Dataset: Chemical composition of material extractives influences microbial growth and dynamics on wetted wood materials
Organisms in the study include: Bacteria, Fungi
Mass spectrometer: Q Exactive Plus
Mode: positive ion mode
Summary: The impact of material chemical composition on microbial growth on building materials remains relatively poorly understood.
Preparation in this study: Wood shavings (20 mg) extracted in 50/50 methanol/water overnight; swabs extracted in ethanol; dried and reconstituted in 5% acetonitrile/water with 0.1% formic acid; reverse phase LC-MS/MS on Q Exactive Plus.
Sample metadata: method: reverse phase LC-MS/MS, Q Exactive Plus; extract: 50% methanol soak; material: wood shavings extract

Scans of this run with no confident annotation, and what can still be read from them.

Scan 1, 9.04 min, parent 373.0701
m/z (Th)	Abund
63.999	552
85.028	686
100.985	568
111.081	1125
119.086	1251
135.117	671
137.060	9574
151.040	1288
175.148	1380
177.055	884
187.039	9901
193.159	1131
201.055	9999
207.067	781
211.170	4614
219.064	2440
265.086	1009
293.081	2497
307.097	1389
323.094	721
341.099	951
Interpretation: Possibly a dimer of the ion at 187.039. Fragments with one fitting formula: 135.117 C10H15+, 119.086 C9H11+, 85.028 C4H5O2+.

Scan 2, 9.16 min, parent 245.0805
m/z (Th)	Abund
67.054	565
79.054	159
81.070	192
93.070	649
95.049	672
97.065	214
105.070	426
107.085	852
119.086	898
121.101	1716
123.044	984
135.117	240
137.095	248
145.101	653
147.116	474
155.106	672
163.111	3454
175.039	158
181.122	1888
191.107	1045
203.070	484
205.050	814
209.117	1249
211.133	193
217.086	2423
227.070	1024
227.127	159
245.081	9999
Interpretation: Ion formula probably C14H13O4+. A better scan would help confirm this.

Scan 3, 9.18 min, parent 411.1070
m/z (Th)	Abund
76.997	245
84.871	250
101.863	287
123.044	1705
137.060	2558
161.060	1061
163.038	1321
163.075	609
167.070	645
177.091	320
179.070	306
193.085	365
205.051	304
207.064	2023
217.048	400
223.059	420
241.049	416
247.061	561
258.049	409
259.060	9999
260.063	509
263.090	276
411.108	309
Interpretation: Ion C22H19O8+, likely [M+H]+ of C22H18O8; structure open.
Fragment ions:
  123.044 = C7H7O2+
  137.060 = C8H9O2+
  161.060 = C10H9O2+
  163.038 = C9H7O3+
  163.075 = C10H11O2+
  167.070 = C9H11O3+
  207.064 = C11H11O4+
  217.048 = C12H9O4+ (loss of C10H10O4)
  223.059 = C11H11O5+ (loss of C11H8O3)
  241.049 = C14H9O4+ (loss of C8H10O4)
  247.061 = C13H11O5+ (loss of C9H8O3)
  259.060 = C14H11O5+ (loss of C8H8O3)
  411.108 = precursor

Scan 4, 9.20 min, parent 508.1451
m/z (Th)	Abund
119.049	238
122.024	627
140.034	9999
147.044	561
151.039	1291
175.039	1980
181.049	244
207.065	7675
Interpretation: Formula candidates: C23H26NO12+ (score 0.58, explains 88%). Assuming C23H26NO12+: fragment formulas: 207.065 C11H11O4+, 175.039 C10H7O3+, 151.039 C8H7O3+, 147.044 C9H7O2+.

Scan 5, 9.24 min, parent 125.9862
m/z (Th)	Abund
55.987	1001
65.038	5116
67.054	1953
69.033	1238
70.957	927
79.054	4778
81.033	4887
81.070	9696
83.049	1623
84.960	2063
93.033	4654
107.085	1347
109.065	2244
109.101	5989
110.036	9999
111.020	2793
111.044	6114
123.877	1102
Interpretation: Unknown.

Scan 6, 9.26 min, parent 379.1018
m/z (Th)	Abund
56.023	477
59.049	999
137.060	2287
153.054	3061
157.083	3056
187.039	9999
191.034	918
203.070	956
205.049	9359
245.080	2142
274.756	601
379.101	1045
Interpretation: Ion formula probably C18H19O9+.
Ranked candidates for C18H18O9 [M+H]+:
  O=C(C=Cc1cc(O)c2ccoc2c1)OC1CC(O)(C(=O)O)CC(O)C1O 0.46
  not listed 0.54
Fragment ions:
  59.049 = C3H7O+
  137.060 = C8H9O2+
  153.054 = C8H9O3+
  187.039 = C11H7O3+ (loss of C7H12O6)
  191.034 = C10H7O4+ (loss of C8H12O5)
  203.070 = C12H11O3+ (loss of C6H8O6)
  205.049 = C11H9O4+ (loss of C7H10O5)
  245.080 = C14H13O4+ (loss of C4H6O5)
  379.101 = precursor

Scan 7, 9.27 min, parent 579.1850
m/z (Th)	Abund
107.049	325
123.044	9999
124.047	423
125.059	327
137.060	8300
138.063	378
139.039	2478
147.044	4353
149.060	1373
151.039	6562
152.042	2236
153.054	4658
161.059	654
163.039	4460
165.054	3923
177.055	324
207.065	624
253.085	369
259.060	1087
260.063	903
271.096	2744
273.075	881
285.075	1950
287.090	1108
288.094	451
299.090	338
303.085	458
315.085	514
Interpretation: Ion formula probably C31H31O11+. Another ion of the same compound would help confirm this.
Fragment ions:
  123.044 = C7H7O2+
  137.060 = C8H9O2+
  139.039 = C7H7O3+
  147.044 = C9H7O2+
  149.060 = C9H9O2+
  151.039 = C8H7O3+
  153.054 = C8H9O3+
  161.059 = C10H9O2+
  163.039 = C9H7O3+
  165.054 = C9H9O3+
  207.065 = C11H11O4+
  259.060 = C14H11O5+
  271.096 = C16H15O4+
  273.075 = C15H13O5+
  285.075 = C16H13O5+
  287.090 = C16H15O5+
  303.085 = C16H15O6+
  315.085 = C17H15O6+

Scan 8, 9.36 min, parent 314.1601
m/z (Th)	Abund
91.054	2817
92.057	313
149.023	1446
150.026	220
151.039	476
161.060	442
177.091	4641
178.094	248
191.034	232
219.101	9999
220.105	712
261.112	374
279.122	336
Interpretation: Ion C15H24NO6+, likely [M+NH4]+ of C15H20O6; structure open.
Fragment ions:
  91.054 = C7H7+
  149.023 = C8H5O3+ (loss of C7H19NO3)
  151.039 = C8H7O3+ (loss of C7H17NO3)
  161.060 = C10H9O2+ (loss of C5H15NO4)
  177.091 = C11H13O2+ (loss of C4H11NO4)
  219.101 = C13H15O3+ (loss of C2H9NO3)

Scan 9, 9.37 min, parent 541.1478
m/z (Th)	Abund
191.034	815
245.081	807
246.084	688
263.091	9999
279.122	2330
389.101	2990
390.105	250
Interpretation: Formula candidates: C29H26NaO9+ (score 0.08, explains 100%).

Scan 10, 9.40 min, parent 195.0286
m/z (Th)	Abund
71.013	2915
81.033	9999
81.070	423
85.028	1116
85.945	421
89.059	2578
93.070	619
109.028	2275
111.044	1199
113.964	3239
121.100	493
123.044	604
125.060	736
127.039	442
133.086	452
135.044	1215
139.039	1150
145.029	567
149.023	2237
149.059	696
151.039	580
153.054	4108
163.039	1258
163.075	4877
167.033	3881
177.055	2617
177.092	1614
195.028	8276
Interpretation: Ion formula probably C9H7O5+.
Fragment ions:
  71.013 = C3H3O2+ (loss of C6H4O3)
  81.033 = C5H5O+ (loss of C4H2O4)
  109.028 = C6H5O2+ (loss of C3H2O3)
  111.044 = C6H7O2+ (loss of C3O3)
  123.044 = C7H7O2+ (loss of C2O3)
  139.039 = C7H7O3+ (loss of C2O2)
  149.023 = C8H5O3+ (loss of CH2O2)
  151.039 = C8H7O3+ (loss of CO2)
  167.033 = C8H7O4+ (loss of CO)
  195.028 = precursor

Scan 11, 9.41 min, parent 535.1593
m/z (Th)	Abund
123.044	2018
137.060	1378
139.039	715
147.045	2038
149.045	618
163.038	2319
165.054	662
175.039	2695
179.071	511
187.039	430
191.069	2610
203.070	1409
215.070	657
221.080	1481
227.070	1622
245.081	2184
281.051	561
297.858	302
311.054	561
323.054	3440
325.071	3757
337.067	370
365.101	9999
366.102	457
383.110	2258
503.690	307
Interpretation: Formula candidates: C29H27O10+ (score 0.17, explains 100%).

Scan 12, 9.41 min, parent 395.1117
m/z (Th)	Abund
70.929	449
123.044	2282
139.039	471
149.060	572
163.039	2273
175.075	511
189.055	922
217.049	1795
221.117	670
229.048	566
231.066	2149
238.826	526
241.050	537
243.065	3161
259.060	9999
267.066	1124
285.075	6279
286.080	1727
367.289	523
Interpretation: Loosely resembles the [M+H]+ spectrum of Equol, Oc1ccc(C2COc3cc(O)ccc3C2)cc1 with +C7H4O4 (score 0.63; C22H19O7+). Formula candidates: C22H19O7+ (score 0.59, explains 85%); C14H23N2O9S+ (score 0.11, explains 91%); C17H19N2O9+ (score 0.11, explains 91%). Assuming C22H19O7+: fragment formulas: 285.075 C16H13O5+, 267.066 C16H11O4+, 259.060 C14H11O5+, 243.065 C14H11O4+, 241.050 C14H9O4+, 231.066 C13H11O4+, 229.048 C13H9O4+, 217.049 C12H9O4+, 189.055 C11H9O3+, 175.075 C11H11O2+, 163.039 C9H7O3+, 149.060 C9H9O2+, 139.039 C7H7O3+, 123.044 C7H7O2+.

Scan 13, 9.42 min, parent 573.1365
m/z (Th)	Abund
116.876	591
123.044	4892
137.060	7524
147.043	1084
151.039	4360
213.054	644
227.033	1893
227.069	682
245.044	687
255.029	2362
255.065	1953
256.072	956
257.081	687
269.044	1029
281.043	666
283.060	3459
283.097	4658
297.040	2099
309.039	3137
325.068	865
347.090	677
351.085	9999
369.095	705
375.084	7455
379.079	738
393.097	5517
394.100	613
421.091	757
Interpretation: Formula candidates: C31H25O11+ (score 0.16, explains 100%).

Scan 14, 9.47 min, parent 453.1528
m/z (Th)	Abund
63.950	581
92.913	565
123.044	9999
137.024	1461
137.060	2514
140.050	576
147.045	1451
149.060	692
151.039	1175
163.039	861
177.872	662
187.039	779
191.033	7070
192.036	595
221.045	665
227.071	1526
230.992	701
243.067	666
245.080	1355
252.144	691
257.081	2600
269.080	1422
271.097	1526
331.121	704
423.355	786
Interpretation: Ion C25H25O8+, likely [M+H]+ of C25H24O8; structure open. A better scan would help confirm this.
Ranked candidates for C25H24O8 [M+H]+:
  COc1cc(C2c3c(O)cc(O)cc3C3C(c4ccc(O)c(O)c4)OCC23)cc(OC)c1O 0.35
  not listed 0.65
Fragment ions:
  123.044 = C7H7O2+
  137.024 = C7H5O3+
  137.060 = C8H9O2+
  147.045 = C9H7O2+
  149.060 = C9H9O2+
  151.039 = C8H7O3+
  163.039 = C9H7O3+
  187.039 = C11H7O3+
  191.033 = C10H7O4+
  221.045 = C11H9O5+
  227.071 = C14H11O3+
  245.080 = C14H13O4+
  257.081 = C15H13O4+ (loss of C10H12O4)
  269.080 = C16H13O4+ (loss of C9H12O4)
  271.097 = C16H15O4+ (loss of C9H10O4)

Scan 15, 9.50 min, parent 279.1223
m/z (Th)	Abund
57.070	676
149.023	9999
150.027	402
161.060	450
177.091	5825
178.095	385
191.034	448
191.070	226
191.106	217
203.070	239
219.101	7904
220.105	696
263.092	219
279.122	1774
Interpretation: Ion C15H19O5+, likely [M+H]+ of C15H18O5; structure open.
Fragment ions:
  57.070 = C4H9+
  149.023 = C8H5O3+ (loss of C7H14O2)
  161.060 = C10H9O2+ (loss of C5H10O3)
  177.091 = C11H13O2+ (loss of C4H6O3)
  191.034 = C10H7O4+ (loss of C5H12O)
  219.101 = C13H15O3+ (loss of C2H4O2)
  279.122 = precursor

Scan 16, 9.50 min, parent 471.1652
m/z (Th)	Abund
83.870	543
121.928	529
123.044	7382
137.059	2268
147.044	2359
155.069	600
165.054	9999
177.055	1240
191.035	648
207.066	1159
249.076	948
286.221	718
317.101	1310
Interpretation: Formula candidates: C25H27O9+ (score 0.52, explains 87%). Top candidate: [M+H]+ of C25H26O9. Assuming C25H27O9+: fragments: 317.101 C17H17O6+, 249.076 C13H13O5+, 207.066 C11H11O4+, 191.035 C10H7O4+, 177.055 C10H9O3+, 165.054 C9H9O3+, 155.069 C8H11O3+, 147.044 C9H7O2+, 137.059 C8H9O2+, 123.044 C7H7O2+.

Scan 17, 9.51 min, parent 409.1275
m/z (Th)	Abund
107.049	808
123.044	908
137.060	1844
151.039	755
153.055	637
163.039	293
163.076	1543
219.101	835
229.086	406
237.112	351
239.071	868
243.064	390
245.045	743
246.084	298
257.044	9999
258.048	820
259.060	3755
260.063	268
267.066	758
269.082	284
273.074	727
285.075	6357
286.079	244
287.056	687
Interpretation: Formula candidates: C23H21O7+ (score 0.42, explains 98%).

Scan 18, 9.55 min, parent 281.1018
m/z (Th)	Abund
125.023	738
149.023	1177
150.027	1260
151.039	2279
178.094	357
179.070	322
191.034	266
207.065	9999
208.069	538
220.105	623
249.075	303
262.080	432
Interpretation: Ion formula probably C14H17O6+. Another ion of the same compound would help confirm this.
Fragment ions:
  125.023 = C6H5O3+ (loss of C8H12O3)
  149.023 = C8H5O3+ (loss of C6H12O3)
  151.039 = C8H7O3+ (loss of C6H10O3)
  207.065 = C11H11O4+ (loss of C3H6O2)

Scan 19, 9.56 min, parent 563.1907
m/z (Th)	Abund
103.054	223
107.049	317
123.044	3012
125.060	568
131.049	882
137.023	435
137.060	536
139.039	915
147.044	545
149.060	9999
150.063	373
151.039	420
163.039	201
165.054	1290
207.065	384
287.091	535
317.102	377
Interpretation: Formula candidates: C31H31O10+ (score 0.23, explains 94%).
